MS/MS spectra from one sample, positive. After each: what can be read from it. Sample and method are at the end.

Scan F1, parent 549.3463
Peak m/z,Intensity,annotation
166.084,68,C7H10N4O+•
261.112,77,
272.151,90,C16H20N2O2+•
300.183,115,C18H24N2O2+•
301.190,608,C18H25N2O2+
302.193,81,
309.202,62,
331.060,113,
337.106,144,C18H15N3O4+•
424.261,465,
425.264,99,
426.274,263,C25H36N3O3+ (C7H9NO lost)
427.284,126,
549.341,999,C32H45N4O4+ (precursor)
What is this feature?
Ion C32H45N4O4+, likely [M+H]+ of C32H44N4O4; structure open. This scan alone may not settle the call. (p = 0.71). Observed at 3.9 min.

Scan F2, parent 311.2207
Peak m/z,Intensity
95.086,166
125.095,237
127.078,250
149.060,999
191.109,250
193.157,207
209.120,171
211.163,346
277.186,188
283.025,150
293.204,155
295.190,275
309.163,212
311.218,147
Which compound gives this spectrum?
Ion formula probably C18H31O4+. This scan alone may not settle the call. Observed at 3.7 min.

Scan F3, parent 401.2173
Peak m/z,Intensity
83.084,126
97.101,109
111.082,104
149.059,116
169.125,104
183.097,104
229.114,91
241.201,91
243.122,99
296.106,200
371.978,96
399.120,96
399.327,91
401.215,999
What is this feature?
Ion formula probably C20H33O8+. This scan alone may not settle the call. Observed at 3.9 min.

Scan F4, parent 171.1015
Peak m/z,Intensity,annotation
79.054,131,C6H7+ (C3H8O3 lost)
83.050,109,
93.070,85,C7H9+ (C2H6O3 lost)
97.029,73,C5H5O2+ (C4H10O lost)
99.042,410,
101.023,369,C4H5O3+ (C5H10 lost)
107.086,262,C8H11+ (CH2O2 + H2O lost)
111.044,260,C6H7O2+ (C3H8O lost)
115.041,113,
119.034,85,
125.096,269,C8H13O+ (CH2O2 lost)
135.081,269,C9H11O+ (2 H2O lost)
153.090,76,C9H13O2+ (H2O lost)
171.101,999,C9H15O3+ (precursor)
What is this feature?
Ion C9H15O3+, likely [M+H]+ of C9H14O3; structure open. (p = 0.92). Observed at 3.9 min.

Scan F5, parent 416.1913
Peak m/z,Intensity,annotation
149.060,999,C9H9O2+
151.073,88,
163.072,84,
169.088,78,
189.072,160,
191.088,112,
193.093,86,C5H13N4O4+
207.086,110,
245.140,104,C13H17N4O+ (C7H9NO4 lost)
293.101,282,C13H15N3O5+•
295.085,82,
337.117,110,C19H17N2O4+ (CH9N3O lost)
379.254,80,
399.161,214,
Annotation?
Ion formula probably C20H26N5O5+. This scan alone may not settle the call. (p = 0.79). Observed at 3.8 min.

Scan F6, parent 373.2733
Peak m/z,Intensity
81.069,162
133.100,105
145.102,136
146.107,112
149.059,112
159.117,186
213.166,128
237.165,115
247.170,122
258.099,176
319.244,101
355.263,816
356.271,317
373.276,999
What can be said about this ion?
Mass differences fit H2O to 355.263. Tentative formulas, best first: C24H37O3+ 0.95. Under C24H37O3+: fragment formulas: 355.263 C24H35O2+, 247.170 C16H23O2+, 159.117 C12H15+, 149.059 C9H9O2+, 145.102 C11H13+, 81.069 C6H9+. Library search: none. Observed at 4.0 min.

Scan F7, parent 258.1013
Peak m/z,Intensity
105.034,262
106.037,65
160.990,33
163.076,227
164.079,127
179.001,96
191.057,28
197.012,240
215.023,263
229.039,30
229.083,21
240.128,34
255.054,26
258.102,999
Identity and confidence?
Probably not a sample metabolite as such: calcium adduct ion, CaC10H20NO4+. (p = 0.52). Observed at 3.9 min.

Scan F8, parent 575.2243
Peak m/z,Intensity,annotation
151.078,10,
197.014,11,
261.109,409,C13H18NaO4+
262.114,55,
263.112,15,
337.023,11,
337.105,999,
337.153,13,
337.201,10,
338.107,172,
339.109,22,
365.091,13,
365.140,26,
366.140,18,
Identity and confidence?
Ion formula probably C31H36NaO9+. (p = 0.60). Observed at 3.9 min.

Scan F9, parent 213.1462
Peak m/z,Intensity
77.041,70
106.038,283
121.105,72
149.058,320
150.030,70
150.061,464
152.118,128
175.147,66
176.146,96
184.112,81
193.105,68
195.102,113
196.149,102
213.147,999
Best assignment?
No confident formula. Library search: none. Observed at 3.7 min.

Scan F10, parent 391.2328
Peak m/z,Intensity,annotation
97.098,126,
111.082,145,
129.092,104,
149.094,91,
157.087,125,
213.113,135,C12H13N4+ (C8H18O4 lost)
227.126,258,C10H17N3O3+•
231.125,284,C12H15N4O+ (C8H16O3 lost)
245.139,150,C13H17N4O+ (C7H14O3 lost)
355.214,241,C20H27N4O2+ (2 H2O lost)
355.259,101,
373.222,999,C20H29N4O3+ (H2O lost)
374.215,127,
389.196,121,
Which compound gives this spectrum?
Ion C20H31N4O4+, likely [M+H]+ of C20H30N4O4; structure open. This scan alone may not settle the call. (p = 0.72). Observed at 3.8 min.

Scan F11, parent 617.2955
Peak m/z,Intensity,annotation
93.069,82,C7H9+
107.050,238,
121.064,321,C8H9O+
133.065,45,C9H9O+
139.076,999,C8H11O2+
140.077,94,
157.088,205,
281.154,118,C19H21O2+
283.117,47,C14H19O6+
299.167,45,
301.129,671,C14H21O7+
302.130,90,
317.176,46,C19H25O4+
415.199,53,
Identity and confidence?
Ion formula probably C33H45O11+. (p = 0.71). Observed at 3.6 min.

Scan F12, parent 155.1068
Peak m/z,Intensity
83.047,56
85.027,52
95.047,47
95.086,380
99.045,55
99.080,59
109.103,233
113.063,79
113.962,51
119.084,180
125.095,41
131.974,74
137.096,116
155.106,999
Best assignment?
The ion is C9H15O2+. This scan alone may not settle the call. Observed at 3.6 min.

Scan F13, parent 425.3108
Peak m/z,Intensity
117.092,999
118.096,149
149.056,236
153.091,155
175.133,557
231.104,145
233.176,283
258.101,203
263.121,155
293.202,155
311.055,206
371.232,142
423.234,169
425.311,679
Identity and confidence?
Ion formula probably C21H45O8+. Observed at 3.9 min.

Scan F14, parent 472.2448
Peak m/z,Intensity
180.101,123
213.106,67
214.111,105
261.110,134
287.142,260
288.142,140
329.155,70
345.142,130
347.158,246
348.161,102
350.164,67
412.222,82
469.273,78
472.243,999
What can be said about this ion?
The ion is C25H34N3O6+. This scan alone may not settle the call. Observed at 3.7 min.

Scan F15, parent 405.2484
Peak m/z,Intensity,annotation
97.102,216,
125.095,318,
126.096,243,
189.114,228,
217.143,758,C11H21O4+ (C9H16O4 lost)
227.128,361,C12H19O4+ (C8H18O4 lost)
245.139,791,C12H21O5+ (C8H16O3 lost)
246.146,169,
261.115,137,
325.188,141,
369.227,404,C20H33O6+ (2 H2O lost)
387.235,999,C20H35O7+ (H2O lost)
388.244,392,
403.210,139,
Annotation?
Ion formula probably C20H37O8+. Observed at 4.0 min.

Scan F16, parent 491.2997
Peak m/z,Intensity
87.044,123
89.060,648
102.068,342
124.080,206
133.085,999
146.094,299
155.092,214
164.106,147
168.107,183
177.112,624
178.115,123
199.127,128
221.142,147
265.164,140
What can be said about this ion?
Fragments with one fitting formula: 155.092 C6H11N4O+, 89.060 C4H9O2+, 87.044 C4H7O2+. No confident formula. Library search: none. Observed at 3.6 min.

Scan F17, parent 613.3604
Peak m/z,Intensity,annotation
89.060,46,
133.085,31,
146.096,35,
168.102,24,
180.102,999,C10H14NO2+
181.104,112,
199.128,25,
221.136,30,
261.109,47,C10H17N2O6+
305.187,307,C17H25N2O3+
306.190,67,
375.050,24,
611.339,59,
613.360,231,C33H49N4O7+ (precursor)
Identity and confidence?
Ion formula probably C33H49N4O7+. (p = 0.70). Observed at 4.0 min.

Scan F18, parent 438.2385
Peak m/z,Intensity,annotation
126.092,62,C7H12NO+
127.098,68,
130.065,999,C9H8N+
131.070,83,
143.111,119,
179.074,73,
197.015,80,
215.029,71,
217.078,62,
291.174,138,C21H23O+ (C4H9N3O3 lost)
309.184,188,C21H25O2+ (C4H7N3O2 lost)
310.178,105,C20H24NO2+ (C5H8N2O2 lost)
332.756,61,
438.233,135,C25H32N3O4+ (precursor)
Which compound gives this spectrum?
Ion C25H32N3O4+, likely [M+H]+ of C25H31N3O4; structure open. (p = 0.72). Observed at 3.8 min.
Possible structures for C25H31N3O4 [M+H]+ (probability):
COCCOc1ccc(C(=O)NC2CN(Cc3c[nH]c4ccccc34)CCCC2O)cc1, p=0.14
other, p=0.86

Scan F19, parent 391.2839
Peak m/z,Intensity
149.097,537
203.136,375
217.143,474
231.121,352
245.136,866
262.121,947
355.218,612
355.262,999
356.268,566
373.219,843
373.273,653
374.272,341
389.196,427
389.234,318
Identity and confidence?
Ion C24H39O4+, likely [M+H]+ of C24H38O4; structure open. Observed at 3.8 min.

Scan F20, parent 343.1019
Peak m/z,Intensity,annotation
105.033,228,C7H5O+
127.079,31,
133.088,26,
155.068,68,
163.076,999,C10H11O2+ (C5H8O7 lost)
164.078,77,
177.135,26,
181.050,122,C9H9O4+ (C6H10O5 lost)
193.084,26,
199.058,30,
221.122,26,
325.098,44,
330.081,29,
343.103,26,C15H19O9+ (precursor)
What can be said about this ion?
Ion formula probably C15H19O9+. The call may need more than this one scan. (p = 0.64). Observed at 3.6 min.
Possible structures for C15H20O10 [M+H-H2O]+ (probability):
COc1cc(C(=O)OCC2OC(O)C(O)C(O)C2O)cc(OC)c1O, p=0.23
Benzoic acid + 1O, 2MeO, O-Hex, COc1cc(C(=O)OC2OC(CO)C(O)C(O)C2O)cc(OC)c1O, p=0.04
other, p=0.73

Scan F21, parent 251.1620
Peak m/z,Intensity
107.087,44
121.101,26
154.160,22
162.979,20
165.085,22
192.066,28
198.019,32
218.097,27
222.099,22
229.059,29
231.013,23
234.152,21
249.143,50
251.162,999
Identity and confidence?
Ion formula probably C13H24NaO3+. This scan alone may not settle the call. Observed at 3.7 min.

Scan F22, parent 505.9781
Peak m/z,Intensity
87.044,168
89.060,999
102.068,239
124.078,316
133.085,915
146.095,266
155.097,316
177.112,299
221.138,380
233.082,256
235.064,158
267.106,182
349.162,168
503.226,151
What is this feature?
Fragments with one fitting formula: 89.060 C4H9O2+, 87.044 C4H7O2+. No confident formula. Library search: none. Observed at 3.7 min.

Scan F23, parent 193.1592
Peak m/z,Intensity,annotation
91.053,90,
94.071,77,
105.071,67,C8H9+ (C5H12O lost)
107.084,231,C8H11+ (C5H10O lost)
110.092,77,
112.846,80,
123.108,74,
135.117,999,C10H15+ (C3H6O lost)
144.002,77,
145.096,71,
170.961,77,
175.147,193,C13H19+ (H2O lost)
191.058,77,
193.156,199,C13H21O+ (precursor)
Identity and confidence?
Ion C13H21O+, likely [M+H]+ of C13H20O; structure open. (p = 0.85). Observed at 3.7 min.
Possible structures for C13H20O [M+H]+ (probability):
Ionone, CC(=O)C=CC1C(C)=CCCC1(C)C, p=0.28
pseudoionone, CC(=O)C=CC=C(C)CCC=C(C)C, p=0.09
other, p=0.63

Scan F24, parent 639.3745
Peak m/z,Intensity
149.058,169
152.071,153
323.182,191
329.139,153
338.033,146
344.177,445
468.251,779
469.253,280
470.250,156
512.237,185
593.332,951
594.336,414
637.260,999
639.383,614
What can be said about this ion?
Mass differences fit C2H6O to 593.332. Fragments with one fitting formula: 152.071 C8H10NO2+. No confident formula. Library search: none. Observed at 3.7 min.

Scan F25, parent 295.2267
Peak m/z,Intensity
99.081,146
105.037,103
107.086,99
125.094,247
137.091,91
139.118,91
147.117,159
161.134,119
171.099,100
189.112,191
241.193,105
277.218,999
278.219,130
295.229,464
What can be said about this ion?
The ion is C18H31O3+. Observed at 4.0 min.

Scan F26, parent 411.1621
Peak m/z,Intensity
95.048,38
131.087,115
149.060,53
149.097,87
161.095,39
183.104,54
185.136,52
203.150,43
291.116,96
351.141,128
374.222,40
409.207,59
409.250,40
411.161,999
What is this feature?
Ion formula probably C18H28NaO9+. This scan alone may not settle the call. Observed at 3.8 min.

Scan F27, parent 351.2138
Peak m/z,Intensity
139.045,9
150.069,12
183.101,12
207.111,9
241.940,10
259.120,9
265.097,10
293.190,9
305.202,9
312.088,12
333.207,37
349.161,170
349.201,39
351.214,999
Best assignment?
Ion formula probably C18H32NaO5+. This scan alone may not settle the call. Observed at 3.6 min.

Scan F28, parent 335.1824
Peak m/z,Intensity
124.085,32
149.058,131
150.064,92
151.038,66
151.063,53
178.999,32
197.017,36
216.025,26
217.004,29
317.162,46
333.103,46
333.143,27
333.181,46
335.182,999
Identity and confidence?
Ion formula probably C17H28NaO5+. Another ion of the same compound would help confirm this. Observed at 3.6 min.

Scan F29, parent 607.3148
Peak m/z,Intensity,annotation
180.102,849,C10H14NO2+
181.102,122,C14H13+
247.085,184,C16H11N2O+
255.149,137,C16H19N2O+
303.168,999,C17H23N2O3+
315.131,122,
330.098,135,C17H16NO6+
337.103,180,C15H17N2O7+
365.138,244,C22H21O5+
482.148,109,
566.550,109,
589.293,118,
605.301,197,
607.323,463,
Best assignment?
Ion formula probably C33H43N4O7+. This scan alone may not settle the call. (p = 0.78). Observed at 3.7 min.

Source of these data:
Organism: Homo sapiens
Instrument: maXis
Study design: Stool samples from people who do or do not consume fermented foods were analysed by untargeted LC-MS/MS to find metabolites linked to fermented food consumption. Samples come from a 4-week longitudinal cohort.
Material: feces
Data set: Danone fermentation study
Keywords: fecal, fermentation, fermented foods
